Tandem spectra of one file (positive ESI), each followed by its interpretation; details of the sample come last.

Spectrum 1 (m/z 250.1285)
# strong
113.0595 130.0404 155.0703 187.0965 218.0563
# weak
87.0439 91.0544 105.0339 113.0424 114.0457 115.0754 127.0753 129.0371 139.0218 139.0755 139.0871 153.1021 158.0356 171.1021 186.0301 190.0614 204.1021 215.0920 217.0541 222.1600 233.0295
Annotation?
Ion formula probably C10H20NO6+. (p = 0.73). Observed at 2.3 min.
Peak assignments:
87.0439: C4H7O2+
113.0595: C6H9O2+
115.0754: C6H11O2+
127.0753: C7H11O2+
130.0404: C9H6O+•
155.0703: C8H11O3+
171.1021: C9H15O3+
187.0965: C9H15O4+

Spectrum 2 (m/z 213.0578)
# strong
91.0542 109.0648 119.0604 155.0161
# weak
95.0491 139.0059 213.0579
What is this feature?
Tentatively 1-(4-methylphenyl)sulfonylpropan-2-one, CC(=O)CS(=O)(=O)c1ccc(C)cc1 or a related isomer (C10H12O3S, [M+H]+). (p = 0.52). Observed at 2.3 min.
Peak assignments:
91.0542: C7H7+
109.0648: C7H9O+
155.0161: C7H7O2S+
213.0579: C10H13O3S+ (precursor)
Possible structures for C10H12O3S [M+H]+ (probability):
1-(4-methylphenyl)sulfonylpropan-2-one, CC(=O)CS(=O)(=O)c1ccc(C)cc1, p=0.34
other, p=0.66

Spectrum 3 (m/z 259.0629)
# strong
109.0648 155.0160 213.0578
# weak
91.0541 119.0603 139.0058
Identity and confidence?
Tentatively 2-hydroxy-2-methyl-3-(4-methylphenyl)sulfonylpropanoic acid, Cc1ccc(S(=O)(=O)CC(C)(O)C(=O)O)cc1 (C11H14O5S, [M+H]+). Class: Benzene and substituted derivatives. (p = 0.68). Observed at 2.3 min.
Peak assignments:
91.0541: C7H7+
109.0648: C7H9O+
139.0058: C3H7O4S+
155.0160: C7H7O2S+
213.0578: C10H13O3S+
Possible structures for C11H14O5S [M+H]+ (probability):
2-hydroxy-2-methyl-3-(4-methylphenyl)sulfonylpropanoic acid, Cc1ccc(S(=O)(=O)CC(C)(O)C(=O)O)cc1, p=0.68
other, p=0.32

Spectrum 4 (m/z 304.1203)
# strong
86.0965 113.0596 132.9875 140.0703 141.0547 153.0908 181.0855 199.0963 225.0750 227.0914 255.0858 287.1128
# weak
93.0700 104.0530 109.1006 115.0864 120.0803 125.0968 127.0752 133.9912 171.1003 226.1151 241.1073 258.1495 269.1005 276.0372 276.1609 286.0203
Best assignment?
By mass alone: 141.0547 C7H9O3+, 127.0752 C7H11O2+, 125.0968 C8H13O+, 120.0803 C8H10N+, 113.0596 C6H9O2+, 109.1006 C8H13+, 93.0700 C7H9+, 86.0965 C5H12N+. Possible markers: 86.0965 (leucine or isoleucine immonium). No formula scored well. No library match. Observed at 2.3 min.

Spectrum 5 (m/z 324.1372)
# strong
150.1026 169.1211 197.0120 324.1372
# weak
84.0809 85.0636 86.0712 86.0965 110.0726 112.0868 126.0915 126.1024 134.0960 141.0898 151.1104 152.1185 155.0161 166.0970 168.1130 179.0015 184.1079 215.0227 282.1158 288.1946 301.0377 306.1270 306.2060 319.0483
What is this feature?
Precursor loses H2O to 306.1270. By mass alone: 168.1130 C8H14N3O+, 166.0970 C8H12N3O+, 150.1026 C8H12N3+, 134.0960 C9H12N+, 126.1024 C6H12N3+, 126.0915 C7H12NO+, 112.0868 C5H10N3+, 86.0965 C5H12N+, 86.0712 C3H8N3+, 84.0809 C5H10N+. No formula scored well. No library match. Observed at 2.3 min.

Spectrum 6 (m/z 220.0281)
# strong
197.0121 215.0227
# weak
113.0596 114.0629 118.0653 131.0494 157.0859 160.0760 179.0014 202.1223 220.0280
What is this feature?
Likely metal adduct ion. (p = 0.87). Observed at 2.4 min.

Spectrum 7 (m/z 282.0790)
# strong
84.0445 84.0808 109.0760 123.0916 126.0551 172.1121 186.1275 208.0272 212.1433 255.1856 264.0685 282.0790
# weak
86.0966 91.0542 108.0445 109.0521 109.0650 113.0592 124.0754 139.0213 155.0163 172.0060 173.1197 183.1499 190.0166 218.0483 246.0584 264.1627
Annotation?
Precursor loses H2O to 264.0685, 2 H2O to 246.0584. By mass alone: 172.1121 C12H14N+, 126.0551 C6H8NO2+, 91.0542 C7H7+, 84.0808 C5H10N+, 84.0445 C4H6NO+. Possible markers: 84.0808 (lysine or pipecolate immonium), 84.0445 (glutamate or glutamine fragment). No formula scored well. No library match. Observed at 2.4 min.

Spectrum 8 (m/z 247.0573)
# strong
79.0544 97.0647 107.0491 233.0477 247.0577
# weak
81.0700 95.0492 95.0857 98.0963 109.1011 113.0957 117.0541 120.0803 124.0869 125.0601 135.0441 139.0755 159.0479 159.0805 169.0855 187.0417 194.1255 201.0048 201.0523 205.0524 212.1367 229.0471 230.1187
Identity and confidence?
Precursor loses H2O to 229.0471, CH2O2 to 201.0523. By mass alone: 125.0601 C7H9O2+, 124.0869 C6H10N3+, 117.0541 C5H9O3+, 107.0491 C7H7O+, 98.0963 C6H12N+, 97.0647 C6H9O+, 95.0857 C7H11+, 95.0492 C6H7O+, 81.0700 C6H9+, 79.0544 C6H7+. No formula scored well. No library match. Observed at 2.5 min.

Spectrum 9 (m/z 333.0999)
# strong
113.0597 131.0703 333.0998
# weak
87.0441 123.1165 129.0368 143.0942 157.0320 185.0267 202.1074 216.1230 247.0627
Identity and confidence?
By mass alone: 131.0703 C6H11O3+, 113.0597 C6H9O2+. Tentative formulas, best first: C16H18N2O4P+ (score 0.55, explains 86%). The first would be C16H17N2O4P as [M+H]+. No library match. Observed at 2.6 min.

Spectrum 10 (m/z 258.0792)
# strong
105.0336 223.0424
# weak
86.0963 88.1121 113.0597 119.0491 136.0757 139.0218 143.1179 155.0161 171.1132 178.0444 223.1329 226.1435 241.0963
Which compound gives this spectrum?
Ion formula probably C11H16NO4S+. (p = 0.86). Observed at 2.6 min.
Peak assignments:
86.0963: C5H12N+
105.0336: C7H5O+
119.0491: C8H7O+
139.0218: C7H7OS+
223.0424: C11H11O3S+

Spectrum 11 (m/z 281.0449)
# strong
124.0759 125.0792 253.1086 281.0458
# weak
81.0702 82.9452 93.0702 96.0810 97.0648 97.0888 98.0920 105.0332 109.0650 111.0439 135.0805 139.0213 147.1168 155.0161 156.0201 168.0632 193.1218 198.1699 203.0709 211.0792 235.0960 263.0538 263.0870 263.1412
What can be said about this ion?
By mass alone: 124.0759 C7H10NO+, 111.0439 C6H7O2+, 97.0648 C6H9O+, 96.0810 C6H10N+. No formula scored well. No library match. Observed at 2.6 min.

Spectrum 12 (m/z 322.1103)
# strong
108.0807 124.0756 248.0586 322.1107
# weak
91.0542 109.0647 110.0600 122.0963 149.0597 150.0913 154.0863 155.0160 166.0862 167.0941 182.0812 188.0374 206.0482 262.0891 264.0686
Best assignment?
By mass alone: 154.0863 C8H12NO2+, 150.0913 C9H12NO+, 124.0756 C7H10NO+, 122.0963 C8H12N+, 110.0600 C6H8NO+, 108.0807 C7H10N+. No formula scored well. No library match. Observed at 2.7 min.

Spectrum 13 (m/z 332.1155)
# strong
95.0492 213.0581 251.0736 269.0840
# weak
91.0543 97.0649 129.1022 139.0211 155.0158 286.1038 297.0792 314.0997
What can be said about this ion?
Tentative formulas, best first: C14H22NO6S+ (score 0.76, explains 81%). The first would be C14H21NO6S as [M+H]+. Assuming C14H22NO6S+: fragment formulas: 269.0840 C13H17O4S+, 251.0736 C13H15O3S+, 213.0581 C10H13O3S+, 155.0158 C7H7O2S+, 95.0492 C6H7O+. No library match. Observed at 2.7 min.

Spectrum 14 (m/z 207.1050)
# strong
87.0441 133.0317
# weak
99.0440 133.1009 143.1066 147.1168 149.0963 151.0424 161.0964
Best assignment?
C9H19O3S+; most likely C9H18O3S as [M+H]+. No structure assigned. (p = 0.70). Observed at 2.8 min.
Peak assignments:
87.0441: C4H7O2+
133.0317: C5H9O2S+
143.1066: C8H15O2+

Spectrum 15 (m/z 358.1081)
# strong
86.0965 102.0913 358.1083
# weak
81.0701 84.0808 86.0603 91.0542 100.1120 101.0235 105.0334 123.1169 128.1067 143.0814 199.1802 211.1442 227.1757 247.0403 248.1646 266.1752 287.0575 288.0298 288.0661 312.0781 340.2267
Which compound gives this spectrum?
Tentative formulas, best first: C16H22Cl2N3O2+ (score 0.57, explains 83%); C19H17FNO5+ (score 0.17, explains 76%); C22H16NO4+ (score 0.15, explains 73%). The first would be C16H21Cl2N3O2 as [M+H]+. Assuming C16H22Cl2N3O2+: assigned ions: 288.0661 C12H16Cl2N3O+, 288.0298 C11H12Cl2N3O2+, 248.1646 C15H22NO2+, 247.0403 C10H13Cl2N2O+, 211.1442 C11H19N2O2+, 128.1067 C7H14NO+, 123.1169 C9H15+, 105.0334 C7H5O+, 102.0913 C5H12NO+, 100.1120 C6H14N+, 91.0542 C7H7+, 86.0965 C5H12N+, 86.0603 C4H8NO+, 84.0808 C5H10N+, 81.0701 C6H9+. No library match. Observed at 2.8 min.

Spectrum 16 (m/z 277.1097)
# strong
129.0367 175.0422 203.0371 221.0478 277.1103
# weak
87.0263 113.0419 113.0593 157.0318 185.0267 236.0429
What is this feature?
Ion formula probably C12H21O5S+. (p = 0.79). Observed at 2.9 min.
Peak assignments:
87.0263: C4H7S+
113.0419: C6H9S+
129.0367: C6H9OS+
157.0318: C7H9O2S+
175.0422: C7H11O3S+
203.0371: C8H11O4S+
221.0478: C8H13O5S+
277.1103: C12H21O5S+ (precursor)

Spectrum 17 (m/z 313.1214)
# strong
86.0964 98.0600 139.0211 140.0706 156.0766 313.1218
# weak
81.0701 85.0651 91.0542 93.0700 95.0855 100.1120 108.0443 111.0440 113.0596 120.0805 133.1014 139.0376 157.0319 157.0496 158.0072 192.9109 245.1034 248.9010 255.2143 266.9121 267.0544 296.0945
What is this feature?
Tentative formulas, best first: C14H21N2O4S+ (score 0.68, explains 72%). The first would be C14H20N2O4S as [M+H]+. Assuming C14H21N2O4S+: assigned ions: 296.0945 C14H18NO4S+, 157.0496 C7H9O4+, 157.0319 C7H9O2S+, 140.0706 C7H10NO2+, 139.0211 C7H7OS+, 111.0440 C6H7O2+, 108.0443 C6H6NO+, 100.1120 C6H14N+, 98.0600 C5H8NO+, 91.0542 C7H7+, 86.0964 C5H12N+, 85.0651 C5H9O+. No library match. Observed at 3.0 min.

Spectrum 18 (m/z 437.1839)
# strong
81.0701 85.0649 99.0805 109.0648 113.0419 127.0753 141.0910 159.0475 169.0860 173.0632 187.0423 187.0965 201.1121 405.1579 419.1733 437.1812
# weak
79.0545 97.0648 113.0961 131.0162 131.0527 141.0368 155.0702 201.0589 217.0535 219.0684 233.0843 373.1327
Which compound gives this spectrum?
Precursor loses H2O to 419.1733, CH4O to 405.1579. By mass alone: 155.0702 C8H11O3+, 141.0910 C8H13O2+, 127.0753 C7H11O2+, 113.0961 C7H13O+, 109.0648 C7H9O+, 99.0805 C6H11O+, 85.0649 C5H9O+, 81.0701 C6H9+, 79.0545 C6H7+. Tentative formulas, best first: C19H33O9S+ (score 0.24, explains 100%). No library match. Observed at 3.0 min.

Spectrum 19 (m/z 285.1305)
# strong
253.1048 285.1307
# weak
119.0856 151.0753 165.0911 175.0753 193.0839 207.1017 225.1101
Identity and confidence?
C12H22NaO6+; most likely C12H22O6 as [M+Na]+. No structure assigned. (p = 0.71). Observed at 3.0 min.
Peak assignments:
193.0839: C9H14NaO3+
225.1101: C10H18NaO4+
253.1048: C11H18NaO5+
285.1307: C12H22NaO6+ (precursor)

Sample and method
Source: Homo sapiens
MS platform: Q Exactive
Method: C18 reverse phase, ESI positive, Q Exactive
Material: tooth powder
Clinical group: no disease reported
Extract: methanol-water (1:1)
Data set: phase2 1000 teeth
Tags: Teeth, Stains
